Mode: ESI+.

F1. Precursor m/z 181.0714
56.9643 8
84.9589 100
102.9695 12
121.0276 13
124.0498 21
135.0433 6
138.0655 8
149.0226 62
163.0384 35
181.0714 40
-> Best ion formula, uncertain: C7H9N4O2+. This scan alone may not settle the call. It comes off at 804 s.

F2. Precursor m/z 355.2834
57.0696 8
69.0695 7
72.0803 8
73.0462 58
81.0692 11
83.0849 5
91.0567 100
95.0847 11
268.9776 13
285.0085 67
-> Likely siloxane background ion. Confidence 0.95. It comes off at 804 s.

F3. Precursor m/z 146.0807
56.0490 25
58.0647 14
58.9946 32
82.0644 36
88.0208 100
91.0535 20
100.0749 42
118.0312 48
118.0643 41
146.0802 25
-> Best ion formula, uncertain: C6H12NO3+. Much of the strong signal is not assigned to this ion. It comes off at 805 s.

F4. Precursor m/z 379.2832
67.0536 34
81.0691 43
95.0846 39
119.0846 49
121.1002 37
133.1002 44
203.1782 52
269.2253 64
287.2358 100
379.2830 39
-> Likely formula C23H38O4 ([M+H]+, ion C23H39O4+). Class: Glycerolipids. Confidence 0.99. It comes off at 805 s.
Peaks: 67.0536: C5H7+ | 81.0691: C6H9+ | 95.0846: C7H11+ | 119.0846: C9H11+ | 121.1002: C9H13+ | 133.1002: C10H13+ | 203.1782: C15H23+ (C8H16O4 lost) | 269.2253: C20H29+ (C3H10O4 lost) | 287.2358: C20H31O+ (C3H8O3 lost) | 379.2830: precursor

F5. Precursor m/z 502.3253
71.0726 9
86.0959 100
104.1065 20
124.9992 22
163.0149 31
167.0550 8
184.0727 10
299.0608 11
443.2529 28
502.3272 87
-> Small ions: 167.0550 C6H7N4O2+, 104.1065 C5H14NO+, 86.0959 C5H12N+. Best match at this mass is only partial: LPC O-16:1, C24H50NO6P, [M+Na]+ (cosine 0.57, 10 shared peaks). It comes off at 806 s.

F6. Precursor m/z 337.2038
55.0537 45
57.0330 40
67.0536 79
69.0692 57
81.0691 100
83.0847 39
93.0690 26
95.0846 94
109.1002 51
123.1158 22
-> Small ions: 123.1158 C9H15+, 109.1002 C8H13+, 95.0846 C7H11+, 93.0690 C7H9+, 83.0847 C6H11+, 81.0691 C6H9+, 69.0692 C5H9+, 67.0536 C5H7+, 57.0330 C3H5O+, 55.0537 C4H7+. It comes off at 808 s.

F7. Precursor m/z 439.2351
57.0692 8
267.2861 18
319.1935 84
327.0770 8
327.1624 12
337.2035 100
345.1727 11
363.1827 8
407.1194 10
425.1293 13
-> Small ions: 57.0692 C4H9+. Tentative formulas, best first: C20H41O6P2+ 0.13. It comes off at 809 s.

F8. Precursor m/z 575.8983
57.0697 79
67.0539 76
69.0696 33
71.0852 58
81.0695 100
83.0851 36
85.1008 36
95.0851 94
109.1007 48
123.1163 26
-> Small ions: 123.1163 C9H15+, 109.1007 C8H13+, 95.0851 C7H11+, 85.1008 C6H13+, 83.0851 C6H11+, 81.0695 C6H9+, 71.0852 C5H11+, 69.0696 C5H9+, 67.0539 C5H7+, 57.0697 C4H9+. It comes off at 809 s.

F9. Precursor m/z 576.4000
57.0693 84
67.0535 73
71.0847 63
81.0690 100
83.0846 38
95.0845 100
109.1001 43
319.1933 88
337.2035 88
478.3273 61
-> Small ions: 109.1001 C8H13+, 95.0845 C7H11+, 83.0846 C6H11+, 81.0690 C6H9+, 71.0847 C5H11+, 67.0535 C5H7+, 57.0693 C4H9+. It comes off at 809 s.

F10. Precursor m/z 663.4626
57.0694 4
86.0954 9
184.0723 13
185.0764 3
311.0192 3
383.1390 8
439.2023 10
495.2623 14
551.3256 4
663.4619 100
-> Small ions: 86.0954 C5H12N+, 57.0694 C4H9+. It comes off at 809 s.

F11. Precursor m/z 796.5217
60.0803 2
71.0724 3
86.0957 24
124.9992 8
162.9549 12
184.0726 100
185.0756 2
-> Probably PC 34:2, C42H80NO8P, as [M+K]+. This ion alone may not settle the call. Confidence 0.71. It comes off at 809 s.
Peaks: 86.0957: C5H12N+ | 162.9549: C2H5KO4P+

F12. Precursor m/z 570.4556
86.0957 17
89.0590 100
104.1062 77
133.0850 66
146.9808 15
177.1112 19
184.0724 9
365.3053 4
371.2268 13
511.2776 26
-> Ion formula C29H64NO9+; adduct and structure open. Class: Organooxygen compounds. This scan alone may not settle the call. Confidence 0.95. It comes off at 809 s.
Peaks: 89.0590: C4H9O2+ | 133.0850: C6H13O3+ | 177.1112: C8H17O4+

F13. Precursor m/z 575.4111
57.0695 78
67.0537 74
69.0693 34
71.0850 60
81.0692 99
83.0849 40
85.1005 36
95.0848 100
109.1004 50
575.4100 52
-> Likely formula C29H60O9 ([M+Na]+, ion C29H60NaO9+). Class: Organooxygen compounds. This ion alone may not settle the call. Confidence 0.87. It comes off at 811 s.
Peaks: 57.0695: C4H9+ | 67.0537: C5H7+ | 69.0693: C5H9+ | 71.0850: C5H11+ | 81.0692: C6H9+ | 83.0849: C6H11+ | 85.1005: C6H13+ | 95.0848: C7H11+ | 109.1004: C8H13+ | 575.4100: precursor

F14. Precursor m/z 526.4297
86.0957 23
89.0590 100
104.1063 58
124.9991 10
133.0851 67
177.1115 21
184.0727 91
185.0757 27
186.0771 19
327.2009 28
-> Small ions: 133.0851 C6H13O3+, 104.1063 C5H14NO+, 89.0590 C4H9O2+, 86.0957 C5H12N+. It comes off at 811 s.

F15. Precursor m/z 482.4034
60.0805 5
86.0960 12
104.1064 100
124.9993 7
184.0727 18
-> Best ion formula, uncertain: C25H56NO7+. Confidence 0.75. It comes off at 811 s.

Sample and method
Sample origin: Homo sapiens
MS platform: Orbitrap Fusion Lumos
Run details: extract: cold ethanol protein precipitation; method: C18 HSS T3, positive mode; group: suite 2 material C; material: plasma (NIST RM 8231 suite)
Project: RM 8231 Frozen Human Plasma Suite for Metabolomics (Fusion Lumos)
